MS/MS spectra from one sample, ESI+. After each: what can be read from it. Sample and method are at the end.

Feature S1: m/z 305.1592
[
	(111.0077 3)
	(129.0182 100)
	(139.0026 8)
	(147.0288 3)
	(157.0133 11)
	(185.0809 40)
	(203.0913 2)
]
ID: [M+H]+ of C14H24O7; a weak lead is 5-butoxy-3-butoxycarbonyl-3-hydroxy-5-oxopentanoic acid, CCCCOC(=O)CC(O)(CC(=O)O)C(=O)OCCCC or something close to it. Likely class: Carboxylic acids and derivatives. (p = 0.52). Eluted at 8.6 min.
Candidates for C14H24O7 [M+H]+, with the chance of each: 5-butoxy-3-butoxycarbonyl-3-hydroxy-5-oxopentanoic acid, CCCCOC(=O)CC(O)(CC(=O)O)C(=O)OCCCC 19% | 1,3-Dibutyl citrate, CCCCOC(=O)CC(O)(CC(=O)OCCCC)C(=O)O 19% | CCCCOC(=O)CC(O)(CC(=O)OCC)C(=O)OCC 3% | not listed 59%
Annotated peaks: m/z 129.0182 C5H5O4+ | m/z 157.0133 C6H5O5+ | m/z 185.0809 C9H13O4+

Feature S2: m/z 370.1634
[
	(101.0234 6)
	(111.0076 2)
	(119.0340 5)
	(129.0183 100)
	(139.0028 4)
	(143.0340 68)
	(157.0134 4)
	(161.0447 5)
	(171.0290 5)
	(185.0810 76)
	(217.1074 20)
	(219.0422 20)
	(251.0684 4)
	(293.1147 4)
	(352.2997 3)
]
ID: Low-mass fragments fit 143.0340 C6H7O4+, 129.0183 C5H5O4+, 101.0234 C4H5O3+. Ranked ion formulas (unconfirmed): C14H29NO8P+, score 0.13; C19H25NNaO5+, score 0.11. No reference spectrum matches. Eluted at 9.7 min.

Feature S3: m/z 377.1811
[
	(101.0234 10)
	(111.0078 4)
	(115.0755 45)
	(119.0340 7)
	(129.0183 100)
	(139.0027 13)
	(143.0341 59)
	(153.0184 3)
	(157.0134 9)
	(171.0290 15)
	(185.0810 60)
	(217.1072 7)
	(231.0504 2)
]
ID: [M+H]+ of C17H28O9; a weak lead is CCCCOC(=O)CC(O)(CC(=O)OCCCC)C(=O)OCC(=O)OC or something close to it. Likely class: Carboxylic acids and derivatives. (p = 0.52). Eluted at 8.2 min.
Annotated peaks: m/z 101.0234 C4H5O3+ | m/z 115.0755 C6H11O2+ | m/z 119.0340 C4H7O4+ | m/z 129.0183 C5H5O4+ | m/z 143.0341 C6H7O4+ | m/z 157.0134 C6H5O5+ | m/z 171.0290 C7H7O5+ | m/z 185.0810 C9H13O4+ | m/z 217.1072 C10H17O5+

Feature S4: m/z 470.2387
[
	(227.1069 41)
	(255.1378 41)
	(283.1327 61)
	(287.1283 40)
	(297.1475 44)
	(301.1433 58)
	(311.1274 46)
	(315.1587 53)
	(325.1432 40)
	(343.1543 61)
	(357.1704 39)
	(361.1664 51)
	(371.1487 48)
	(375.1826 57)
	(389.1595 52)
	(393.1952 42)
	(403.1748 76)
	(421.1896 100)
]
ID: Likely formula C23H32O9 ([M+NH4]+, ion C23H36NO9+). Eluted at 8.8 min.

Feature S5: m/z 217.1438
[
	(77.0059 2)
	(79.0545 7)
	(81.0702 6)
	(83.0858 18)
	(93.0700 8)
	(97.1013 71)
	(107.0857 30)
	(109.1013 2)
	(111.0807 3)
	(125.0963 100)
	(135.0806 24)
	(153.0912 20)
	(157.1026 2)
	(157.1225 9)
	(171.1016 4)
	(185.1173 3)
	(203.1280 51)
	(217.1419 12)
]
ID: Likely Dimethyl azelate, COC(=O)CCCCCCCC(=O)OC (C11H20O4, [M+H]+). Likely class: Fatty Acyls. (p = 0.71). Eluted at 9.3 min.
Candidates for C11H20O4 [M+H]+, with the chance of each: Dimethyl azelate, COC(=O)CCCCCCCC(=O)OC 71% | 10-Methoxy-10-oxodecanoic acid, COC(=O)CCCCCCCCC(=O)O 4% | not listed 25%
Annotated peaks: m/z 79.0545 C6H7+ | m/z 81.0702 C6H9+ | m/z 83.0858 C6H11+ | m/z 93.0700 C7H9+ | m/z 97.1013 C7H13+ | m/z 107.0857 C8H11+ | m/z 125.0963 C8H13O+ (C3H8O3 lost) | m/z 135.0806 C9H11O+ (C2H10O3 lost) | m/z 153.0912 C9H13O2+ (C2H8O2 lost) | m/z 157.1225 C9H17O2+ (C2H4O2 lost) | m/z 203.1280 C10H19O4+ (CH2 lost) | m/z 217.1419 precursor

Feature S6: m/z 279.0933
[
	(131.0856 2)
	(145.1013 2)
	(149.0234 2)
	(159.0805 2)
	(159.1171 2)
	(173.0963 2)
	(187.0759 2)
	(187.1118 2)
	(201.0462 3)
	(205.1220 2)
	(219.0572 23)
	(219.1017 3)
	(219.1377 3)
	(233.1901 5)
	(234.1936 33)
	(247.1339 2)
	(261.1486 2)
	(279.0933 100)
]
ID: Ion formula C18H16OP+; adduct and structure open. Eluted at 8.4 min.

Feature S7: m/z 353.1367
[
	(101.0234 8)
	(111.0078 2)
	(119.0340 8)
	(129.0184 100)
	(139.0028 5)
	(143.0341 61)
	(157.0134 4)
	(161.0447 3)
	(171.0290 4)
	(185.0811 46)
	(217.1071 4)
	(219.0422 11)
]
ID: Low-mass fragments fit 143.0341 C6H7O4+, 129.0184 C5H5O4+, 119.0340 C4H7O4+, 101.0234 C4H5O3+. Ranked ion formulas (unconfirmed): C14H26O8P+, score 0.49; C19H22NaO5+, score 0.20. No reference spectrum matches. Eluted at 9.7 min.

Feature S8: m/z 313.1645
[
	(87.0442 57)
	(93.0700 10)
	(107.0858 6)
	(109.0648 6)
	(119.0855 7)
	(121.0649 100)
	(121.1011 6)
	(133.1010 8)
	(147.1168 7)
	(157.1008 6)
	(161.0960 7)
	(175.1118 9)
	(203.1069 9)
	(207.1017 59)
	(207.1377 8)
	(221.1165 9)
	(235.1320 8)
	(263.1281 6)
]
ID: Likely formula C16H24O6 ([M+H]+, ion C16H25O6+). A better scan would help confirm this. (p = 0.84). Eluted at 8.8 min.
Candidates for C16H24O6 [M+H]+, with the chance of each: COc1ccc(CCC(=O)OCCOCCOCCO)cc1 (in silico) 11% | not listed 89%
Annotated peaks: m/z 87.0442 C4H7O2+ | m/z 93.0700 C7H9+ | m/z 107.0858 C8H11+ | m/z 109.0648 C7H9O+ | m/z 119.0855 C9H11+ | m/z 121.0649 C8H9O+ | m/z 121.1011 C9H13+ | m/z 133.1010 C10H13+ | m/z 147.1168 C11H15+ | m/z 157.1008 C12H13+ | m/z 161.0960 C11H13O+ | m/z 175.1118 C12H15O+ | m/z 203.1069 C13H15O2+ | m/z 207.1017 C12H15O3+ | m/z 207.1377 C13H19O2+ | m/z 221.1165 C13H17O3+ (C3H8O3 lost) | m/z 263.1281 C15H19O4+ (CH6O2 lost)

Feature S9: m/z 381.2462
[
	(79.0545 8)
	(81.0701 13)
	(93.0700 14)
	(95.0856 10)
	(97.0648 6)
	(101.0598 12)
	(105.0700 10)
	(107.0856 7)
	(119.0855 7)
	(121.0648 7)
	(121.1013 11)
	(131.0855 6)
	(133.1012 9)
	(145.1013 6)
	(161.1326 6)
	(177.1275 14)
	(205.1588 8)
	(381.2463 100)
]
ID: Ranked ion formulas (unconfirmed): C22H37O3S+, score 0.54. If C22H37O3S+: peaks explained: 205.1588 C14H21O+, 177.1275 C12H17O+, 161.1326 C12H17+, 145.1013 C11H13+, 133.1012 C10H13+, 131.0855 C10H11+, 121.1013 C9H13+, 121.0648 C8H9O+, 119.0855 C9H11+, 107.0856 C8H11+, 105.0700 C8H9+, 101.0598 C5H9O2+, 97.0648 C6H9O+, 95.0856 C7H11+, 93.0700 C7H9+, 81.0701 C6H9+, 79.0545 C6H7+. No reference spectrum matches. Eluted at 8.5 min.

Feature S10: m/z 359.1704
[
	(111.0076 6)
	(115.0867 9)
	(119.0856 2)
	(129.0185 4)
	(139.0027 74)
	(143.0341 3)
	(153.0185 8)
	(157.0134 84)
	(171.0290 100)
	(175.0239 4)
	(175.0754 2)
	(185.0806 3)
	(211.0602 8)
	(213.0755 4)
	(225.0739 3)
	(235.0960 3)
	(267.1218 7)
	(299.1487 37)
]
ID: Likely formula C17H26O8 ([M+H]+, ion C17H27O8+). (p = 0.77). Eluted at 8.4 min.
Annotated peaks: m/z 111.0076 C5H3O3+ | m/z 129.0185 C5H5O4+ | m/z 153.0185 C7H5O4+ | m/z 157.0134 C6H5O5+ | m/z 171.0290 C7H7O5+ | m/z 175.0239 C6H7O6+ | m/z 211.0602 C10H11O5+ | m/z 213.0755 C10H13O5+ | m/z 299.1487 C15H23O6+ (C2H4O2 lost)

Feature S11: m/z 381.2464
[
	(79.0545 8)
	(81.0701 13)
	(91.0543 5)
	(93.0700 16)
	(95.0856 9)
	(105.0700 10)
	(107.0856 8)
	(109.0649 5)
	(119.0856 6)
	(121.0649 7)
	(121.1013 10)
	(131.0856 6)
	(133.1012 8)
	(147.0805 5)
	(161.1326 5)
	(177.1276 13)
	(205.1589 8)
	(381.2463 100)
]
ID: Ranked ion formulas (unconfirmed): C22H37O3S+, score 0.52. If C22H37O3S+: peaks explained: 205.1589 C14H21O+, 177.1276 C12H17O+, 161.1326 C12H17+, 147.0805 C10H11O+, 133.1012 C10H13+, 131.0856 C10H11+, 121.1013 C9H13+, 121.0649 C8H9O+, 119.0856 C9H11+, 109.0649 C7H9O+, 107.0856 C8H11+, 105.0700 C8H9+, 95.0856 C7H11+, 93.0700 C7H9+, 91.0543 C7H7+, 81.0701 C6H9+, 79.0545 C6H7+. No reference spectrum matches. Eluted at 8.2 min.

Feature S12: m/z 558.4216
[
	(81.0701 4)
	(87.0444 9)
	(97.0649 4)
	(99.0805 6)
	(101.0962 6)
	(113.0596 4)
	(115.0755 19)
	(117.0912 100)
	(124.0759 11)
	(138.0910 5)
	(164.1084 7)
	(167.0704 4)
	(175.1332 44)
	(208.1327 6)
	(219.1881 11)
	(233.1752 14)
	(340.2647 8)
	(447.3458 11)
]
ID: Tentatively PPG (9), CC(O)COC(C)COC(C)COC(C)COC(C)COC(C)COC(C)COC(C)COC(C)CO (C27H56O10, [M+NH4]+). Likely class: Organooxygen compounds. (p = 0.63). Eluted at 8.5 min.
Candidates for C27H56O10 [M+NH4]+, with the chance of each: PPG (9), CC(O)COC(C)COC(C)COC(C)COC(C)COC(C)COC(C)COC(C)COC(C)CO 63% | not listed 37%
Annotated peaks: m/z 81.0701 C6H9+ | m/z 87.0444 C4H7O2+ | m/z 97.0649 C6H9O+ | m/z 99.0805 C6H11O+ | m/z 101.0962 C6H13O+ | m/z 113.0596 C6H9O2+ | m/z 115.0755 C6H11O2+ | m/z 117.0912 C6H13O2+ | m/z 167.0704 C9H11O3+ | m/z 175.1332 C9H19O3+ | m/z 208.1327 C12H18NO2+ | m/z 233.1752 C12H25O4+

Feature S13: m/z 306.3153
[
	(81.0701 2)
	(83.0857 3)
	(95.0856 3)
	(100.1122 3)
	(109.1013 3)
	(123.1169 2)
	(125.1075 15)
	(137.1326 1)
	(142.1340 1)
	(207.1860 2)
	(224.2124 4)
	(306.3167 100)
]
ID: Low-mass fragments fit 137.1326 C10H17+, 123.1169 C9H15+, 109.1013 C8H13+, 100.1122 C6H14N+, 95.0856 C7H11+, 83.0857 C6H11+, 81.0701 C6H9+. No confident formula. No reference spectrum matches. Eluted at 9.6 min.

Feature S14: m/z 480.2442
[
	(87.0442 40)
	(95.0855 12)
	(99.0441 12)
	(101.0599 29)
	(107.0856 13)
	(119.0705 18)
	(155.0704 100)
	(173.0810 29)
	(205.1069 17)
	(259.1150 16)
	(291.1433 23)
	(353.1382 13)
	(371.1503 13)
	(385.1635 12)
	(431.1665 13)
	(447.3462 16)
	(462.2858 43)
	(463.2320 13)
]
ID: Likely formula C21H34O11 ([M+NH4]+, ion C21H38NO11+). (p = 0.85). Eluted at 8.5 min.
Annotated peaks: m/z 87.0442 C4H7O2+ | m/z 95.0855 C7H11+ | m/z 99.0441 C5H7O2+ | m/z 101.0599 C5H9O2+ | m/z 107.0856 C8H11+ | m/z 119.0705 C5H11O3+ | m/z 155.0704 C8H11O3+ | m/z 173.0810 C8H13O4+ | m/z 205.1069 C9H17O5+ | m/z 291.1433 C13H23O7+

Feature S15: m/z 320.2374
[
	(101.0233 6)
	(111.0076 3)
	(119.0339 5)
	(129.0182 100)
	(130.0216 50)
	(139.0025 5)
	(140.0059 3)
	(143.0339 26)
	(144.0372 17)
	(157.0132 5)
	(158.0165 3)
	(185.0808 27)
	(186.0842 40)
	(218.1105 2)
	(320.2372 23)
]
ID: Low-mass fragments fit 119.0339 C4H7O4+, 101.0233 C4H5O3+. No confident formula. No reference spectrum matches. Eluted at 9.7 min.

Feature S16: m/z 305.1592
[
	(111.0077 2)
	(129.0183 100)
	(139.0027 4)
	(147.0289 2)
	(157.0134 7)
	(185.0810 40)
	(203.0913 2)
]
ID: [M+H]+ of C14H24O7; a weak lead is 5-butoxy-3-butoxycarbonyl-3-hydroxy-5-oxopentanoic acid, CCCCOC(=O)CC(O)(CC(=O)O)C(=O)OCCCC or something close to it. Likely class: Carboxylic acids and derivatives. (p = 0.52). Eluted at 9.2 min.
Candidates for C14H24O7 [M+H]+, with the chance of each: 5-butoxy-3-butoxycarbonyl-3-hydroxy-5-oxopentanoic acid, CCCCOC(=O)CC(O)(CC(=O)O)C(=O)OCCCC 31% | 1,3-Dibutyl citrate, CCCCOC(=O)CC(O)(CC(=O)OCCCC)C(=O)O 22% | CCCCOC(=O)CC(O)(CC(=O)OCC)C(=O)OCC 3% | not listed 44%
Annotated peaks: m/z 129.0183 C5H5O4+ | m/z 157.0134 C6H5O5+ | m/z 185.0810 C9H13O4+

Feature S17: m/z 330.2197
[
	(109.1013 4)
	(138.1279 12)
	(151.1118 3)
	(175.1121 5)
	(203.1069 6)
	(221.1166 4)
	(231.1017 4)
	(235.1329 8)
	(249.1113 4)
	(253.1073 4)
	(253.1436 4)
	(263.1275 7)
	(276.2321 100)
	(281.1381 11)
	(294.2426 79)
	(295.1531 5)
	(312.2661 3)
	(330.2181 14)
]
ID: Losses from the precursor: HCl to 294.2426. Low-mass fragments fit 138.1279 C9H16N+. No confident formula. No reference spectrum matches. Eluted at 8.2 min.

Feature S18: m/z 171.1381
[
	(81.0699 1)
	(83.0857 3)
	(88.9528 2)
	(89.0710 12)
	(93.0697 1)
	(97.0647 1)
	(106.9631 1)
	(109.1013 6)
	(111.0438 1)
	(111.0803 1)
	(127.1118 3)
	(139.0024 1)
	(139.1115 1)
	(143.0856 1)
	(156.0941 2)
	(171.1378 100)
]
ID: Likely formula C10H18O2 ([M+H]+, ion C10H19O2+). Eluted at 9.0 min.

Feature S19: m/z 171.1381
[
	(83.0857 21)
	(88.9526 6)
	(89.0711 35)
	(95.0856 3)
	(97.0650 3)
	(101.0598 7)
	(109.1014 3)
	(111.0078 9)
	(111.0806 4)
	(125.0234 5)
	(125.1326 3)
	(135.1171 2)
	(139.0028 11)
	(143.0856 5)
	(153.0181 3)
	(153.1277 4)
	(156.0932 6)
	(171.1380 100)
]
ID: Likely formula C10H18O2 ([M+H]+, ion C10H19O2+). Eluted at 8.7 min.

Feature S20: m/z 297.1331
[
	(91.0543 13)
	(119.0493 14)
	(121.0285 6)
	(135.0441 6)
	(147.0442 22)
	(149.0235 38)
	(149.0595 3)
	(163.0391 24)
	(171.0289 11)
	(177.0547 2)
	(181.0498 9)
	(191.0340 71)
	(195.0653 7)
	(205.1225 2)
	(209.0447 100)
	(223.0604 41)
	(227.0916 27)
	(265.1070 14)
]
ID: Tentative composition C15H21O6+. (p = 0.56). Eluted at 9.0 min.
Annotated peaks: m/z 91.0543 C7H7+ | m/z 119.0493 C8H7O+ | m/z 121.0285 C7H5O2+ | m/z 135.0441 C8H7O2+ | m/z 147.0442 C9H7O2+ | m/z 149.0235 C8H5O3+ | m/z 163.0391 C9H7O3+ | m/z 171.0289 C7H7O5+ | m/z 181.0498 C9H9O4+ | m/z 195.0653 C10H11O4+ | m/z 209.0447 C10H9O5+ (C5H12O lost) | m/z 223.0604 C11H11O5+ (C4H10O lost) | m/z 227.0916 C11H15O5+ (C4H6O lost) | m/z 265.1070 C14H17O5+ (CH4O lost)

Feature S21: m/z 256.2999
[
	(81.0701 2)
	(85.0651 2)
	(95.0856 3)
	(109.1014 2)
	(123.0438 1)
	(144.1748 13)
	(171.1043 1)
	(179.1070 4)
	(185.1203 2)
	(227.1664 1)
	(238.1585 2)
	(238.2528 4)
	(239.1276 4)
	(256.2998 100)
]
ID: Tentative composition C17H38N+. Eluted at 9.4 min.

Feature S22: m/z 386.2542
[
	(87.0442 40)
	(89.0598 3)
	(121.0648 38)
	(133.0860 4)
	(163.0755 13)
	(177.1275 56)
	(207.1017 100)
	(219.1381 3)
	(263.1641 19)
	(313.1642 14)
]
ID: Likely Cc1cc(CCC(=O)OCCOCCOCCO)cc(C(C)(C)C)c1O (C20H32O6, [M+NH4]+). Likely class: Benzene and substituted derivatives. (p = 0.80). Eluted at 8.8 min.
Candidates for C20H32O6 [M+NH4]+, with the chance of each: Cc1cc(CCC(=O)OCCOCCOCCO)cc(C(C)(C)C)c1O 80% | not listed 20%
Annotated peaks: m/z 87.0442 C4H7O2+ | m/z 121.0648 C8H9O+ | m/z 163.0755 C10H11O2+ | m/z 177.1275 C12H17O+ | m/z 207.1017 C12H15O3+ | m/z 313.1642 C16H25O6+ (C4H11N lost)

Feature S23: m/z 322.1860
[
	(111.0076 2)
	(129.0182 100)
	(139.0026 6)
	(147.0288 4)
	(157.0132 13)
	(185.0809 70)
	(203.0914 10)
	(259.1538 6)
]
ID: [M+NH4]+ of C14H24O7; a weak lead is 1,3-Dibutyl citrate, CCCCOC(=O)CC(O)(CC(=O)OCCCC)C(=O)O or something close to it. Likely class: Carboxylic acids and derivatives. (p = 0.51). Eluted at 8.6 min.
Candidates for C14H24O7 [M+NH4]+, with the chance of each: 1,3-Dibutyl citrate, CCCCOC(=O)CC(O)(CC(=O)OCCCC)C(=O)O 28% | 5-butoxy-3-butoxycarbonyl-3-hydroxy-5-oxopentanoic acid, CCCCOC(=O)CC(O)(CC(=O)O)C(=O)OCCCC 9% | not listed 63%
Annotated peaks: m/z 129.0182 C5H5O4+ | m/z 157.0132 C6H5O5+ | m/z 203.0914 C9H15O5+ | m/z 259.1538 C13H23O5+ (CH5NO2 lost)

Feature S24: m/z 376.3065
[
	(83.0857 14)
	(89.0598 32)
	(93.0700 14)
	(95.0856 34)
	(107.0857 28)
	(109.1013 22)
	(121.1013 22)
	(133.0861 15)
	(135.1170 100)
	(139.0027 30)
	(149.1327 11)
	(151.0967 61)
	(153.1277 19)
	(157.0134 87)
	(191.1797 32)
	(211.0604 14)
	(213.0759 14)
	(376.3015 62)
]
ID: Low-mass fragments fit 157.0134 C6H5O5+, 153.1277 C10H17O+, 151.0967 C6H15O4+, 149.1327 C11H17+, 135.1170 C10H15+, 133.0861 C6H13O3+, 121.1013 C9H13+, 109.1013 C8H13+, 107.0857 C8H11+, 95.0856 C7H11+, 93.0700 C7H9+, 89.0598 C4H9O2+, 83.0857 C6H11+. No confident formula. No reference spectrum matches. Eluted at 9.7 min.

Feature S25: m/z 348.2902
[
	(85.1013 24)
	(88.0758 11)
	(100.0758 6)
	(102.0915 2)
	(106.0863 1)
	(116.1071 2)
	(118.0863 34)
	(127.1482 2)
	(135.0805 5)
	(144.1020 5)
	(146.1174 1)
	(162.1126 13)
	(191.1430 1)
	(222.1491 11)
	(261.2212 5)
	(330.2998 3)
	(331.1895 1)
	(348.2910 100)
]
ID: Low-mass fragments fit 144.1020 C7H14NO2+, 135.0805 C9H11O+, 127.1482 C9H19+, 118.0863 C5H12NO2+, 102.0915 C5H12NO+, 100.0758 C5H10NO+, 88.0758 C4H10NO+, 85.1013 C6H13+. No confident formula. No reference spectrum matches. Eluted at 9.4 min.

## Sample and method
Organism listed for the study: Coral reef
Material: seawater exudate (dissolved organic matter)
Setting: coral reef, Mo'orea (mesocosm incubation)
Study: IIN - Coral Reef Metabolites Moorea
Keywords: GNPS, iin, coral reef, Moorea
Repository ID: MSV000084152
